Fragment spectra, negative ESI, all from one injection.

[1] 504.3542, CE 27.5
59.0137=356 (C2H3O2-) / 61.9881=118 / 78.9590=131 / 152.9954=109 / 225.2223=233 (C15H29O-) / 261.9539=87 / 273.9836=89 / 281.1658=92 / 283.2653=154 (C18H35O2-) / 351.2904=1000 (C22H39O3-) / 444.3321=494
What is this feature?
Ion formula probably C26H50NO8-.

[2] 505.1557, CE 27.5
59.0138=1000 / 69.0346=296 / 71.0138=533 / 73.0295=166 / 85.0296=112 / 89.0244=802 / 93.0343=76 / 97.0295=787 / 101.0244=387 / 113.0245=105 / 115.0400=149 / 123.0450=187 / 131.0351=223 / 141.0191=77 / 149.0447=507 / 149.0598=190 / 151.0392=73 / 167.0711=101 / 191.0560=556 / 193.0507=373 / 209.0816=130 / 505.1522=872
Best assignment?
Fragments with one fitting formula: 131.0351 C5H7O4-, 123.0450 C7H7O2-, 115.0400 C5H7O3-, 113.0245 C5H5O3-, 101.0244 C4H5O3-, 97.0295 C5H5O2-, 93.0343 C6H5O-, 89.0244 C3H5O3-, 85.0296 C4H5O2-, 73.0295 C3H5O2-, 71.0138 C3H3O2-, 69.0346 C4H5O-, 59.0138 C2H3O2-. Commonly read as 89.0244 (lactate), though other structures fit. No confident formula. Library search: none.

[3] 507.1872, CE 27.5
59.0138=124 (C2H3O2-) / 71.0137=76 (C3H3O2-) / 89.0244=80 (C3H5O3-) / 101.0245=65 (C4H5O3-) / 120.9967=48 / 133.0297=49 (C8H5O2-) / 161.0244=152 (C9H5O3-) / 255.0666=47 (C15H11O4-) / 256.1114=58 / 269.0811=56 / 284.1046=50 / 295.0972=50 (C18H15O4-) / 296.1053=104 (C18H16O4-•) / 300.1002=268 (C17H16O5-•) / 311.0933=89 (C18H15O5-) / 312.1003=386 (C18H16O5-•) / 315.1236=599 (C18H19O5-) / 327.1237=1000 (C19H19O5-) / 328.1276=54 / 345.1354=50 (C19H21O6-) / 477.1746=73 / 507.1870=61 (C25H31O11- (precursor))
Annotation?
[M-H]- of C25H32O11; a weak lead is Massonianoside D, COc1cc(C2Oc3c(O)cc(CCCO)cc3C2CO)ccc1OC1OC(CO)C(O)C(O)C1O or something close to it. Likely class: 2-arylbenzofuran flavonoids.

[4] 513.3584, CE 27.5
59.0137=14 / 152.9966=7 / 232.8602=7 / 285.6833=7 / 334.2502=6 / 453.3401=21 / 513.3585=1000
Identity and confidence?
The ion is C32H49O5-.

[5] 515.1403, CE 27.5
59.0138=25 / 67.0188=28 / 69.0345=12 / 71.0137=29 / 83.0501=10 / 85.0296=49 (C4H5O2-) / 87.0087=36 / 93.0346=178 (C6H5O-) / 111.0453=29 / 127.0400=16 / 133.0296=16 / 135.0453=182 (C8H7O2-) / 161.0244=78 (C9H5O3-) / 167.0714=11 / 173.0455=47 (C7H9O5-) / 179.0349=161 (C9H7O4-) / 191.0561=1000 (C7H11O6-) / 192.0594=22 / 353.0876=104 (C16H17O9-) / 395.0984=25 / 471.1504=13 / 515.1405=596 (C22H27O14- (precursor))
What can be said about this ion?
[M-H]- of C22H28O14; a weak lead is O=C(C=Cc1ccc(OC2OC(CO)C(O)C(O)C2O)c(O)c1)OC1CC(O)(C(=O)O)CC(O)C1O or something close to it.
Possible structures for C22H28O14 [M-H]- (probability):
  O=C(C=Cc1ccc(OC2OC(CO)C(O)C(O)C2O)c(O)c1)OC1CC(O)(C(=O)O)CC(O)C1O 34%
  4-O-(4-O-glucopyranosylcaffeoyl)quinic acid, O=C(C=Cc1ccc(OC2OC(CO)C(O)C(O)C2O)c(O)c1)OC1C(O)CC(O)(C(=O)O)CC1O 4%
  none of these 62%

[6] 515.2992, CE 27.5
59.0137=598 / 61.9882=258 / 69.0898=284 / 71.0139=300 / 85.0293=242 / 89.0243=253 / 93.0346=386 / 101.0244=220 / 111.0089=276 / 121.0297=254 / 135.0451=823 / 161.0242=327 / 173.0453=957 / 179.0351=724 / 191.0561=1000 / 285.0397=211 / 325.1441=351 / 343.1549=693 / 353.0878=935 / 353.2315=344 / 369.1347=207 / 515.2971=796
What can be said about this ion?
Fragments with one fitting formula: 111.0089 C5H3O3-, 101.0244 C4H5O3-, 93.0346 C6H5O-, 89.0243 C3H5O3-, 85.0293 C4H5O2-, 71.0139 C3H3O2-, 59.0137 C2H3O2-. Commonly read as 93.0346 (phenolate), 89.0243 (lactate), though other structures fit. No confident formula. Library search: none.

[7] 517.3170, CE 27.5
61.9881=10 / 69.0345=20 / 71.0501=31 / 83.0501=10 / 123.0815=15 / 125.0970=25 / 151.1133=12 / 153.1283=28 / 161.0968=17 / 179.1076=80 (C11H15O2-) / 197.1182=792 (C11H17O3-) / 198.1212=24 / 209.1186=20 / 223.0973=58 (C12H15O4-) / 241.1080=1000 (C12H17O5-) / 242.1117=18 / 289.1817=20 / 293.2122=46 (C18H29O3-) / 307.1911=12 / 473.3260=24 / 517.3167=270 (C30H45O7- (precursor))
Best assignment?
Ion formula probably C30H45O7-.

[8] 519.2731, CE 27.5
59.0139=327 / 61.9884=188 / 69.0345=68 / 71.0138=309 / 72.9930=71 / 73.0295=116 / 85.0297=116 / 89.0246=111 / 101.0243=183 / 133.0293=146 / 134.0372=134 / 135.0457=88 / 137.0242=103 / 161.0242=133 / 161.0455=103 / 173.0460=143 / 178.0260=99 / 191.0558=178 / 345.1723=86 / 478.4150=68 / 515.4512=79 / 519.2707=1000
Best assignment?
Fragments with one fitting formula: 173.0460 C7H9O5-, 137.0242 C7H5O3-, 101.0243 C4H5O3-, 89.0246 C3H5O3-, 85.0297 C4H5O2-, 73.0295 C3H5O2-, 72.9930 C2HO3-, 71.0138 C3H3O2-, 69.0345 C4H5O-, 59.0139 C2H3O2-. Commonly read as 137.0242 (hydroxybenzoate), 89.0246 (lactate), though other structures fit. No confident formula. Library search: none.
